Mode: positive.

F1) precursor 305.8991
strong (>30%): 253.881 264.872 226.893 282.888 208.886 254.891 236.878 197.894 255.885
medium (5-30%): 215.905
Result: Reads as inorganic or metal-containing ion. RT = 691 s

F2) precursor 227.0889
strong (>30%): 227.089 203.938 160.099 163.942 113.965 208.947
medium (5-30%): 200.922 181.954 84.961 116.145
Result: Reads as inorganic or metal-containing ion. A better scan would help confirm this. RT = 692 s

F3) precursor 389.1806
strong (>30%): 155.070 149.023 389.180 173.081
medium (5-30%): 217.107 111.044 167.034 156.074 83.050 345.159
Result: Tentatively 1,4,7,14,17-pentaoxacyclotricosane-8,13,18,23-tetrone, O=C1CCCCC(=O)OCCOC(=O)CCCCC(=O)OCCOCCO1 (C18H28O9, [M+H]+). RT = 692 s.
Assigned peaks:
389.180 C18H29O9+ precursor
217.107 C10H17O5+
173.081 C8H13O4+
167.034 C8H7O4+
149.023 C8H5O3+
111.044 C6H7O2+
83.050 C5H7O+
Possible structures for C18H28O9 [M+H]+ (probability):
1,4,7,14,17-pentaoxacyclotricosane-8,13,18,23-tetrone, O=C1CCCCC(=O)OCCOC(=O)CCCCC(=O)OCCOCCO1: 65%
other: 35%

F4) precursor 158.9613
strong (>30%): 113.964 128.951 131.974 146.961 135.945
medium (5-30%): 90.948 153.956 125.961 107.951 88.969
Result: Reads as inorganic or metal-containing ion. RT = 693 s

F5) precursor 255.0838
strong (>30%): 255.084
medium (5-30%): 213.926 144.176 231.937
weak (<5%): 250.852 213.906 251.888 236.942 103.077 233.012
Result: Reads as inorganic or metal-containing ion. A better scan would help confirm this. RT = 693 s

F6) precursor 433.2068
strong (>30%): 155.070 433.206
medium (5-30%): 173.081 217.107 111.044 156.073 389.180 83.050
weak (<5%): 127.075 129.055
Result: Tentatively 1,4,7,14,17,20-hexaoxacyclohexacosane-8,13,21,26-tetrone, O=C1CCCCC(=O)OCCOCCOC(=O)CCCCC(=O)OCCOCCO1 (C20H32O10, [M+H]+). Class: Carboxylic acids and derivatives. RT = 691 s.
Assigned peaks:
433.206 C20H33O10+ precursor
389.180 C18H29O9+ (loss of C2H4O)
217.107 C10H17O5+
173.081 C8H13O4+
129.055 C6H9O3+
127.075 C7H11O2+
111.044 C6H7O2+
83.050 C5H7O+
Possible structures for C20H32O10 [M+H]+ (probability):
1,4,7,14,17,20-hexaoxacyclohexacosane-8,13,21,26-tetrone, O=C1CCCCC(=O)OCCOCCOC(=O)CCCCC(=O)OCCOCCO1: 67%
other: 33%

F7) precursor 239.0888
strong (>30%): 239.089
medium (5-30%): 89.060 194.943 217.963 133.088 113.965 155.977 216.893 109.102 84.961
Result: Reads as inorganic or metal-containing ion. A better scan would help confirm this. RT = 693 s

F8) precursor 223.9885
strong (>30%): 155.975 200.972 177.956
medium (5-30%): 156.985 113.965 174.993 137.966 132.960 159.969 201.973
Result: Reads as inorganic or metal-containing ion. RT = 692 s

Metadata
Organism: Homo sapiens
Acquired on: Q Exactive
Preparation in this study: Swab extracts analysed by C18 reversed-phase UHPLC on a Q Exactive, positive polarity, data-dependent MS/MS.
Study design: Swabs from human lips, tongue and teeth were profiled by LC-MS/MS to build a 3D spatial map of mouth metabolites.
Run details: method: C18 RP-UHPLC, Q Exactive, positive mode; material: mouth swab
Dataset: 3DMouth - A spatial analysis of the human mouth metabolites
